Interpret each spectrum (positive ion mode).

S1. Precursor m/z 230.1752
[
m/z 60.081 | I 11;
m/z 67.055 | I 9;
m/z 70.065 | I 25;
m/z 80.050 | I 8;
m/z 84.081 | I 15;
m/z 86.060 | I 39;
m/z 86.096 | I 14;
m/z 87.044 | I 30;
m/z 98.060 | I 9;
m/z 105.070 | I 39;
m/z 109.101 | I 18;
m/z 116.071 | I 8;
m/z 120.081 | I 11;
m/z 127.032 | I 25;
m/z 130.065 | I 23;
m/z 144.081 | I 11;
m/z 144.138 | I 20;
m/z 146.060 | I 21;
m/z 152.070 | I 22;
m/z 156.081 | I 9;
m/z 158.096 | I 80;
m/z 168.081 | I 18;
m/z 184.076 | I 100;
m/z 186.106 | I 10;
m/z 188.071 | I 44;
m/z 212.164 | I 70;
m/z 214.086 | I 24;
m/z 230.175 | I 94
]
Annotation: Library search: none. No formula scored well. Mass differences fit H2O to 212.164. Low-mass fragments fit 116.071 C5H10NO2+, 109.101 C8H13+, 98.060 C5H8NO+, 87.044 C4H7O2+, 86.096 C5H12N+, 86.060 C4H8NO+, 84.081 C5H10N+, 70.065 C4H8N+, 67.055 C5H7+, 60.081 C3H10N+. Possible markers: 84.081 (lysine or pipecolate immonium), 70.065 (proline immonium). Observed at 135 s.

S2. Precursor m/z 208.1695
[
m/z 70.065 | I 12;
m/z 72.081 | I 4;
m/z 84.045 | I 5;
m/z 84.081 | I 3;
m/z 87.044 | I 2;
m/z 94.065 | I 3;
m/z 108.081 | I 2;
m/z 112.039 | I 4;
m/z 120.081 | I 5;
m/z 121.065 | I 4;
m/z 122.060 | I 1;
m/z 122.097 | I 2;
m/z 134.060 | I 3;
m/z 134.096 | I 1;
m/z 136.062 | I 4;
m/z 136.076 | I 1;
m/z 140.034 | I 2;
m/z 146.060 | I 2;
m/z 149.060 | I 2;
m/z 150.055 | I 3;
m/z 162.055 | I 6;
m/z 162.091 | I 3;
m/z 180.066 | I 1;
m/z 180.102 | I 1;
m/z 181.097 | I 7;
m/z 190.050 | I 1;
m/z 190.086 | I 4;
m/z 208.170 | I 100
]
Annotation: Ion formula probably C13H22NO+. Observed at 33 s.

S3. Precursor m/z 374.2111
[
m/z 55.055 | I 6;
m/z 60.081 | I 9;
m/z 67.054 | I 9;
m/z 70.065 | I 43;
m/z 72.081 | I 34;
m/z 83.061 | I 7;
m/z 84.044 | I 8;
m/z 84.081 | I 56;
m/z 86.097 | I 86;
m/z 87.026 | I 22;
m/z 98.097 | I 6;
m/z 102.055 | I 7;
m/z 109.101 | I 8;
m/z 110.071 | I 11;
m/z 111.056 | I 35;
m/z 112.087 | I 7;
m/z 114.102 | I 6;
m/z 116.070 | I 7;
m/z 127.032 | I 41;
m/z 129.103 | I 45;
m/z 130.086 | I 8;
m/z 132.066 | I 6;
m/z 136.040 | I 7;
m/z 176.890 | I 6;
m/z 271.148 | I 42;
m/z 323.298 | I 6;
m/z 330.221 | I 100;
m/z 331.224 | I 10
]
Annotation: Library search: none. Ranked ion formulas (unconfirmed): C17H32N3O4S+ (score 0.11, explains 97%). Mass differences fit CO2 to 330.221. Low-mass fragments fit 132.066 C5H10NO3+, 129.103 C6H13N2O+, 116.070 C5H10NO2+, 114.102 C5H12N3+, 112.087 C5H10N3+, 111.056 C5H7N2O+, 110.071 C5H8N3+, 109.101 C8H13+, 102.055 C4H8NO2+, 98.097 C6H12N+, 86.097 C5H12N+, 84.081 C5H10N+, 84.044 C4H6NO+, 83.061 C4H7N2+, 72.081 C4H10N+, 70.065 C4H8N+, 67.054 C5H7+, 60.081 C3H10N+, 55.055 C4H7+. Possible markers: 86.097 (leucine or isoleucine immonium), 84.081 (lysine or pipecolate immonium), 70.065 (proline immonium). Observed at 123 s.

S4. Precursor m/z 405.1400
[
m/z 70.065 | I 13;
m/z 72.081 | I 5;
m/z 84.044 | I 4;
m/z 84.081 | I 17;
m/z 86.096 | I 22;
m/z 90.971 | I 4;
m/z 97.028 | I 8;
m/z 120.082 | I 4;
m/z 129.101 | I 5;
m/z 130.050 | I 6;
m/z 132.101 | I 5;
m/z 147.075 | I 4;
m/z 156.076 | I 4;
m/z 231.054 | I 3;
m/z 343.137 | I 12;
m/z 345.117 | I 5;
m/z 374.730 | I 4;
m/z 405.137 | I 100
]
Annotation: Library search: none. No formula scored well. Low-mass fragments fit 156.076 C6H10N3O2+, 130.050 C5H8NO3+, 97.028 C5H5O2+, 86.096 C5H12N+, 84.081 C5H10N+, 84.044 C4H6NO+, 72.081 C4H10N+, 70.065 C4H8N+. Possible markers: 86.096 (leucine or isoleucine immonium), 84.081 (lysine or pipecolate immonium), 84.044 (glutamate or glutamine fragment). Observed at 47 s.

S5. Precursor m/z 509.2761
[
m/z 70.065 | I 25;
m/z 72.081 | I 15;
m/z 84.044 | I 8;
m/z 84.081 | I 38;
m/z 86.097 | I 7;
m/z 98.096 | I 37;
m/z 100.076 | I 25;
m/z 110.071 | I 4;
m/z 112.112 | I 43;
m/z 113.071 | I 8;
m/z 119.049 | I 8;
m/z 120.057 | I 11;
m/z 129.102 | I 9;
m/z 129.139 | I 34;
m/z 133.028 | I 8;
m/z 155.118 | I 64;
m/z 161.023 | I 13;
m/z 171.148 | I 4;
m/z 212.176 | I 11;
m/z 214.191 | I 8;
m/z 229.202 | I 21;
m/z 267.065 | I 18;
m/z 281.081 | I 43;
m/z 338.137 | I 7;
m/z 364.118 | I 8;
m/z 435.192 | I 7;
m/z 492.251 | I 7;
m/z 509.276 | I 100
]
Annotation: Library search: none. Ranked ion formulas (unconfirmed): C28H37N4O5+ (score 0.33, explains 100%). Mass differences fit NH3 to 492.251. Low-mass fragments fit 155.118 C8H15N2O+, 129.139 C7H17N2+, 129.102 C6H13N2O+, 113.071 C5H9N2O+, 112.112 C7H14N+, 110.071 C5H8N3+, 100.076 C5H10NO+, 98.096 C6H12N+, 86.097 C5H12N+, 84.081 C5H10N+, 84.044 C4H6NO+, 72.081 C4H10N+, 70.065 C4H8N+. Possible markers: 84.081 (lysine or pipecolate immonium), 70.065 (proline immonium). Observed at 133 s.

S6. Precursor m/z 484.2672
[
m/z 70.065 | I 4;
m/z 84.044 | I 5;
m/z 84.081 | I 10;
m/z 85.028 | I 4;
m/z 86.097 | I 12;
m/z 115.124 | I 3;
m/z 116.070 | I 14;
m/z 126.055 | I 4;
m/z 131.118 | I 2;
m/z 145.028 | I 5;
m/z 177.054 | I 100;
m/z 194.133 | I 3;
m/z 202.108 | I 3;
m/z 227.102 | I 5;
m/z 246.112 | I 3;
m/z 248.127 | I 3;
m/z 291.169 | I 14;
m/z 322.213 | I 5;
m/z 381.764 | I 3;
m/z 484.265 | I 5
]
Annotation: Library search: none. No formula scored well. Low-mass fragments fit 116.070 C5H10NO2+, 86.097 C5H12N+, 84.081 C5H10N+, 84.044 C4H6NO+. Observed at 49 s.

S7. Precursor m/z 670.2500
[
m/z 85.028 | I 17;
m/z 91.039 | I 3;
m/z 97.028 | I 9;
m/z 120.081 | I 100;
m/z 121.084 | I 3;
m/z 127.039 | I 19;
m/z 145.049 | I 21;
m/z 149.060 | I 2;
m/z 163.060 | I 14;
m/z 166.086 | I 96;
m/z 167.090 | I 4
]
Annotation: Ion formula probably C26H41N5NaO14+. Another ion of the same compound would help confirm this. (p = 0.55). Observed at 31 s.
Fragment ions: m/z 166.086 C9H12NO2+; m/z 163.060 C6H11O5+; m/z 127.039 C6H7O3+; m/z 120.081 C8H10N+; m/z 97.028 C5H5O2+; m/z 85.028 C4H5O2+

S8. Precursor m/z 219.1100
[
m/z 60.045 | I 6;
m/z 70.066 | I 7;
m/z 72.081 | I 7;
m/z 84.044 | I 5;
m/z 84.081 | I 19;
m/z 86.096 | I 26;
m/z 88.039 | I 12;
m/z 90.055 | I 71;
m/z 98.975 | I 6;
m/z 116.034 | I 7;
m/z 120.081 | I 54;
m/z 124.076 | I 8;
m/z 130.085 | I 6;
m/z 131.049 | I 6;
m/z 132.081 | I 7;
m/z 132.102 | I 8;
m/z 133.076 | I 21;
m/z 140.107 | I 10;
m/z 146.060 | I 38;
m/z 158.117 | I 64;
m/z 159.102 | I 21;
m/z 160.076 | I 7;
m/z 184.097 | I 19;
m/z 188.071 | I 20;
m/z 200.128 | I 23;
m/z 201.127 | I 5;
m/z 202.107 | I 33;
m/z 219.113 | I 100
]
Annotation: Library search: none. No formula scored well. Low-mass fragments fit 159.102 C8H15O3+, 158.117 C8H16NO2+, 140.107 C8H14NO+, 124.076 C7H10NO+, 120.081 C8H10N+, 116.034 C4H6NO3+, 90.055 C3H8NO2+, 88.039 C3H6NO2+, 86.096 C5H12N+, 84.081 C5H10N+, 84.044 C4H6NO+, 72.081 C4H10N+, 70.066 C4H8N+, 60.045 C2H6NO+. Possible markers: 120.081 (phenylalanine immonium), 86.096 (leucine or isoleucine immonium), 84.081 (lysine or pipecolate immonium). Observed at 59 s.

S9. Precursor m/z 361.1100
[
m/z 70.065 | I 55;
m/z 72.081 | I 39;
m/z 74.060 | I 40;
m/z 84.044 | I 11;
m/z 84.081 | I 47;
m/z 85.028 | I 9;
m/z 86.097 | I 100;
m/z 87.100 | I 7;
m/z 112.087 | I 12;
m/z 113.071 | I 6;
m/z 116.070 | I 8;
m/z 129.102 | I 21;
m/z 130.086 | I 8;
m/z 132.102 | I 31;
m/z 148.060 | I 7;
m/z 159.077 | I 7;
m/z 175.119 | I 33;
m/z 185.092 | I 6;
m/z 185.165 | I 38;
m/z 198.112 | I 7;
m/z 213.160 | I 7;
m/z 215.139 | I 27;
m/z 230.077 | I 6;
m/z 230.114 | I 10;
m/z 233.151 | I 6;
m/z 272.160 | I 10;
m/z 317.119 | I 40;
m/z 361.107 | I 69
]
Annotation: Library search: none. Ranked ion formulas (unconfirmed): C11H17N6O8+ (score 0.09, explains 80%). Mass differences fit CO2 to 317.119. Low-mass fragments fit 159.077 C6H11N2O3+, 132.102 C6H14NO2+, 130.086 C6H12NO2+, 116.070 C5H10NO2+, 113.071 C5H9N2O+, 86.097 C5H12N+, 85.028 C4H5O2+, 84.081 C5H10N+, 84.044 C4H6NO+, 74.060 C3H8NO+, 72.081 C4H10N+, 70.065 C4H8N+. Possible markers: 86.097 (leucine or isoleucine immonium), 84.081 (lysine or pipecolate immonium), 70.065 (proline immonium). Observed at 47 s.

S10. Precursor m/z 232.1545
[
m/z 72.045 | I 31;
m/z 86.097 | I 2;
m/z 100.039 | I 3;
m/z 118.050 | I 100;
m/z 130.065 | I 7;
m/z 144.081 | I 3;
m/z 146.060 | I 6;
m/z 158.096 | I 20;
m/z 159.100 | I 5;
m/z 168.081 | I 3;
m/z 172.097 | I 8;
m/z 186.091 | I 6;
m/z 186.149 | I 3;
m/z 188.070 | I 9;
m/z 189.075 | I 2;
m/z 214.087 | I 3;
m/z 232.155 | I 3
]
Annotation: Ion formula probably C11H22NO4+. (p = 0.63). Observed at 119 s.
Fragment ions: m/z 232.155 precursor; m/z 172.097 C8H14NO3+ loss of C3H8O; m/z 130.065 C9H8N+; m/z 118.050 C4H8NO3+; m/z 72.045 C3H6NO+

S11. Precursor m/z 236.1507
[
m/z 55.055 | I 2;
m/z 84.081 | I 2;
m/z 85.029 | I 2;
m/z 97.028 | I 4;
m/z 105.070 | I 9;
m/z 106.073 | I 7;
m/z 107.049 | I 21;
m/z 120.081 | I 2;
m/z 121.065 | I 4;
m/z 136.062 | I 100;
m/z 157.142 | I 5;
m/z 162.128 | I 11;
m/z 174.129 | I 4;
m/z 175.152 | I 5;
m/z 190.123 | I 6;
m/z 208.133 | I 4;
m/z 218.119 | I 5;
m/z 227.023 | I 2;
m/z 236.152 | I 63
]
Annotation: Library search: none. Ranked ion formulas (unconfirmed): C11H18N5O+ (score 0.28, explains 53%). Low-mass fragments fit 162.128 C11H16N+, 136.062 C5H6N5+. Possible markers: 136.062 (protonated adenine). Observed at 120 s.

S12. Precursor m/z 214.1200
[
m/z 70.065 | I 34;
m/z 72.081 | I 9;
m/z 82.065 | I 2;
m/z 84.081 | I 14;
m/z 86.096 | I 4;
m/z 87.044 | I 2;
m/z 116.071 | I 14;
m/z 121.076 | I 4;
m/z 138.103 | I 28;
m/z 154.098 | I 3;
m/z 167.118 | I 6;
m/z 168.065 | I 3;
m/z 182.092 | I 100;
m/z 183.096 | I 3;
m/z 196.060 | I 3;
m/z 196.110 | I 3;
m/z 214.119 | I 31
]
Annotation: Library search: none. No formula scored well. Low-mass fragments fit 167.118 C9H15N2O+, 138.103 C7H12N3+, 116.071 C5H10NO2+, 84.081 C5H10N+, 72.081 C4H10N+, 70.065 C4H8N+. Possible markers: 70.065 (proline immonium). Observed at 26 s.

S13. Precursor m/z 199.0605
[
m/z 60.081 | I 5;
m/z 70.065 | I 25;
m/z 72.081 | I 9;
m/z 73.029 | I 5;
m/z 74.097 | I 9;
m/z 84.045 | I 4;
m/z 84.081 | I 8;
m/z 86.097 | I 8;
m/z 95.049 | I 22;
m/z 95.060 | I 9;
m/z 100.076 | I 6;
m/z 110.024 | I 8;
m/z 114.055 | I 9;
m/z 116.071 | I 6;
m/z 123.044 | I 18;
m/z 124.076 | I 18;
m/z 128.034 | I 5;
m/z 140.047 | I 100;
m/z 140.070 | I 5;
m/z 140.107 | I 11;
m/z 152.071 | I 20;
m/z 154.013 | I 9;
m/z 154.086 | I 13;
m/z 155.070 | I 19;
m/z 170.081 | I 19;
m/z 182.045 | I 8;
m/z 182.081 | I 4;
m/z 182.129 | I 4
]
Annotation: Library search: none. No formula scored well. Mass differences fit CO2 to 155.070. Low-mass fragments fit 155.070 C8H11O3+, 154.013 C6H4NO4+, 128.034 C5H6NO3+, 123.044 C7H7O2+, 95.060 C5H7N2+, 95.049 C6H7O+. Observed at 38 s.

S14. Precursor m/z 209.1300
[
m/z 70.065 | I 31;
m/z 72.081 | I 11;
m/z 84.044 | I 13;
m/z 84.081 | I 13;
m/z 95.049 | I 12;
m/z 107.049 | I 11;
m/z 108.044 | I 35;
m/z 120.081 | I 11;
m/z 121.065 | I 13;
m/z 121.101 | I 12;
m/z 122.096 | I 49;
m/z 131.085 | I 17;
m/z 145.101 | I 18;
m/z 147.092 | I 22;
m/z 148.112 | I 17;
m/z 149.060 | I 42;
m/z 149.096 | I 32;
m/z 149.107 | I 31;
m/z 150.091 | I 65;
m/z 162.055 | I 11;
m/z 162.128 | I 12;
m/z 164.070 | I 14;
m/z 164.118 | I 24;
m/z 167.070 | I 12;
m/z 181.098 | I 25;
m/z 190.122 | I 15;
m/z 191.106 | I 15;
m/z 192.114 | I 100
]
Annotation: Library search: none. No formula scored well. Mass differences fit C2H4 to 181.098. Low-mass fragments fit 162.128 C11H16N+, 150.091 C9H12NO+, 149.107 C9H13N2+, 149.096 C10H13O+, 148.112 C10H14N+, 147.092 C9H11N2+, 145.101 C11H13+, 131.085 C10H11+, 122.096 C8H12N+, 121.101 C9H13+, 121.065 C8H9O+, 120.081 C8H10N+, 108.044 C6H6NO+, 95.049 C6H7O+, 84.081 C5H10N+, 84.044 C4H6NO+, 72.081 C4H10N+, 70.065 C4H8N+. Possible markers: 70.065 (proline immonium). Observed at 124 s.

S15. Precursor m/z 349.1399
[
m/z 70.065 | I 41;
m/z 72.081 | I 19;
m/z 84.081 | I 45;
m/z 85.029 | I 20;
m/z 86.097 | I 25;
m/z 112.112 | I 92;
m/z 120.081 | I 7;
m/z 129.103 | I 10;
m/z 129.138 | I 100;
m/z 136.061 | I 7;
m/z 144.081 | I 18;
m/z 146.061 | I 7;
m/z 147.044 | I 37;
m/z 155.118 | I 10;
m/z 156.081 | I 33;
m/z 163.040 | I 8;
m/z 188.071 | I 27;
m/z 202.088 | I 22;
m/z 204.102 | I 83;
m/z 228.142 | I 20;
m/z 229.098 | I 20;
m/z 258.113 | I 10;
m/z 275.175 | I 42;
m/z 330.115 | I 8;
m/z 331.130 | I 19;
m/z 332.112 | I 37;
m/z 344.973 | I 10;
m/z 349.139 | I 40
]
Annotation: Ion formula probably C17H21N2O6+. Another ion of the same compound would help confirm this. (p = 0.61). Observed at 119 s.
Fragment ions: m/z 349.139 precursor; m/z 332.112 C17H18NO6+ loss of NH3; m/z 331.130 C17H19N2O5+ loss of H2O; m/z 258.113 C15H16NO3+ loss of C2H5NO3; m/z 229.098 C13H13N2O2+; m/z 204.102 C12H14NO2+; m/z 188.071 C11H10NO2+; m/z 163.040 C9H7O3+; m/z 156.081 C11H10N+; m/z 155.118 C8H15N2O+; m/z 147.044 C9H7O2+; m/z 146.061 C9H8NO+; m/z 144.081 C10H10N+; m/z 136.061 C4H10NO4+; m/z 129.103 C6H13N2O+; m/z 120.081 C8H10N+; m/z 112.112 C7H14N+; m/z 86.097 C5H12N+; m/z 85.029 C4H5O2+; m/z 84.081 C5H10N+; m/z 72.081 C4H10N+; m/z 70.065 C4H8N+

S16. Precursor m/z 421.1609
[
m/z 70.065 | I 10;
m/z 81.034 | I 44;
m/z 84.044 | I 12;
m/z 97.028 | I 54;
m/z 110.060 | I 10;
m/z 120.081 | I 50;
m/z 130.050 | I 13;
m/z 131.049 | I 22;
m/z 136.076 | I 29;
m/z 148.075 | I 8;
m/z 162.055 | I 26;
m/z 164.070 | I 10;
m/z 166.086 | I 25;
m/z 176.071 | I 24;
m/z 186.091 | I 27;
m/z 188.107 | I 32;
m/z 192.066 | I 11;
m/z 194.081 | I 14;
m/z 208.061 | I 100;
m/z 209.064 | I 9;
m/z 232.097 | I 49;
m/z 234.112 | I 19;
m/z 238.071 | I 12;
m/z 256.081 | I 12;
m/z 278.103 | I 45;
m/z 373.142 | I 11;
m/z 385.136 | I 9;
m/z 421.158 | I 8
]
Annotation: Ion formula probably C20H25N2O8+. (p = 0.70). Observed at 90 s.
Fragment ions: m/z 421.158 precursor; m/z 278.103 C14H16NO5+; m/z 256.081 C11H14NO6+; m/z 238.071 C11H12NO5+; m/z 234.112 C13H16NO3+; m/z 232.097 C13H14NO3+; m/z 208.061 C10H10NO4+; m/z 194.081 C10H12NO3+; m/z 192.066 C10H10NO3+; m/z 188.107 C12H14NO+; m/z 186.091 C12H12NO+; m/z 176.071 C10H10NO2+; m/z 166.086 C9H12NO2+; m/z 164.070 C9H10NO2+; m/z 162.055 C9H8NO2+; m/z 148.075 C9H10NO+; m/z 136.076 C8H10NO+; m/z 131.049 C9H7O+; m/z 130.050 C5H8NO3+; m/z 120.081 C8H10N+; m/z 110.060 C6H8NO+; m/z 97.028 C5H5O2+; m/z 84.044 C4H6NO+; m/z 81.034 C5H5O+; m/z 70.065 C4H8N+

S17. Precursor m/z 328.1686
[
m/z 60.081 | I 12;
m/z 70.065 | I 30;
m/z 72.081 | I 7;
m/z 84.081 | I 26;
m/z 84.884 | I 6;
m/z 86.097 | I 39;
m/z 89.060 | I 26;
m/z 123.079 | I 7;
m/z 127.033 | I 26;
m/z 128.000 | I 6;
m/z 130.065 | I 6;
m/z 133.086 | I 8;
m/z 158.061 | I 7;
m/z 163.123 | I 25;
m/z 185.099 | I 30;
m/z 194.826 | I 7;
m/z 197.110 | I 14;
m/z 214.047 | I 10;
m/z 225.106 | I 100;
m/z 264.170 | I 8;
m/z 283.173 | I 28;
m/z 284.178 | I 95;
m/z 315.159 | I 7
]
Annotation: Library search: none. Ranked ion formulas (unconfirmed): C15H26N3O3S+ (score 0.62, explains 82%). If right, neutral C15H25N3O3S, [M+H]+. If C15H26N3O3S+: main product ions: 284.178 C14H26N3OS+, 264.170 C14H22N3O2+, 225.106 C11H17N2OS+, 197.110 C10H17N2S+, 185.099 C10H17OS+, 163.123 C10H15N2+, 130.065 C9H8N+, 127.033 C5H7N2S+, 86.097 C5H12N+, 84.081 C5H10N+, 72.081 C4H10N+, 70.065 C4H8N+, 60.081 C3H10N+. Mass differences fit CO2 to 284.178. Observed at 104 s.

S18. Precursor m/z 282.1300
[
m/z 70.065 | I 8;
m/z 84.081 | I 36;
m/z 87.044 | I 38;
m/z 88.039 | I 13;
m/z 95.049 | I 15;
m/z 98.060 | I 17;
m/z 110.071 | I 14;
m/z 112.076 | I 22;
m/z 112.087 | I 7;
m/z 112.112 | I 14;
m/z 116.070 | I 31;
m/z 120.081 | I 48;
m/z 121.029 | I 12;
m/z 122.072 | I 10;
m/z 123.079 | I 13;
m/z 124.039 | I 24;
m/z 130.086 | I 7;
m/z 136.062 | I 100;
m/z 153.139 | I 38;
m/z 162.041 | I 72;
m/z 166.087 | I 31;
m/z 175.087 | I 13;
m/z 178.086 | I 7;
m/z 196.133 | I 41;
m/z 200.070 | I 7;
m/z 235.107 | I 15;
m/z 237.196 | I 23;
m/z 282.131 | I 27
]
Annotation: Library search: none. No formula scored well. Low-mass fragments fit 162.041 C6H4N5O+, 136.062 C5H6N5+, 130.086 C6H12NO2+, 120.081 C8H10N+, 116.070 C5H10NO2+, 112.112 C7H14N+, 112.087 C5H10N3+, 112.076 C6H10NO+, 98.060 C5H8NO+, 95.049 C6H7O+, 88.039 C3H6NO2+, 87.044 C4H7O2+, 84.081 C5H10N+, 70.065 C4H8N+. Possible markers: 136.062 (protonated adenine), 120.081 (phenylalanine immonium), 84.081 (lysine or pipecolate immonium). Observed at 57 s.

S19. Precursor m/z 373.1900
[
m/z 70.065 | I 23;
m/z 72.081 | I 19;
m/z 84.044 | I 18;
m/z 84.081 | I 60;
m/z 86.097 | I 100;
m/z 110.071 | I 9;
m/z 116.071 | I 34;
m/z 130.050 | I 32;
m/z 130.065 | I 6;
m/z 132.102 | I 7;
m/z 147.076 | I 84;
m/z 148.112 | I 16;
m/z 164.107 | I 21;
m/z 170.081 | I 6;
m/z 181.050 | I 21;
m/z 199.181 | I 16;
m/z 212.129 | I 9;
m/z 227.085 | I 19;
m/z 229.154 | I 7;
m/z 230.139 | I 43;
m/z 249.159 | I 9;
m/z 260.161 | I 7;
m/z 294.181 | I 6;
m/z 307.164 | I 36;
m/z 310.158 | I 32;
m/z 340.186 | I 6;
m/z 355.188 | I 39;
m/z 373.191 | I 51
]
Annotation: Ion formula probably C16H29N4O4S+. (p = 0.55). Observed at 57 s.
Fragment ions: m/z 373.191 precursor; m/z 310.158 C15H24N3O2S+ loss of CH5NO2; m/z 307.164 C16H23N2O4+ loss of H6N2S; m/z 294.181 C15H24N3O3+ loss of CH5NOS; m/z 260.161 C11H22N3O4+; m/z 249.159 C14H21N2O2+; m/z 230.139 C11H20NO4+; m/z 229.154 C11H21N2O3+; m/z 227.085 C10H15N2O2S+; m/z 212.129 C11H18NO3+; m/z 199.181 C11H23N2O+; m/z 181.050 C9H9O4+; m/z 170.081 C8H12NO3+; m/z 164.107 C10H14NO+; m/z 148.112 C10H14N+; m/z 147.076 C5H11N2O3+; m/z 132.102 C6H14NO2+; m/z 130.065 C9H8N+; m/z 130.050 C5H8NO3+; m/z 116.071 C5H10NO2+; m/z 110.071 C5H8N3+; m/z 86.097 C5H12N+; m/z 84.081 C5H10N+; m/z 84.044 C4H6NO+; m/z 72.081 C4H10N+; m/z 70.065 C4H8N+

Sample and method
Source given for the study: C57BL/6N
Acquired on: Q Exactive
Preparation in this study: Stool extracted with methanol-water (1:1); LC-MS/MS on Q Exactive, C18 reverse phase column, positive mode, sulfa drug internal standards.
Sample metadata: latitude and longitude as deposited: 42.06 N, 87.67 W; extract: methanol-water (1:1); method: C18 reverse phase, positive mode, Q Exactive; time: post stress; material: control food
Title: ONR Primary - Stool
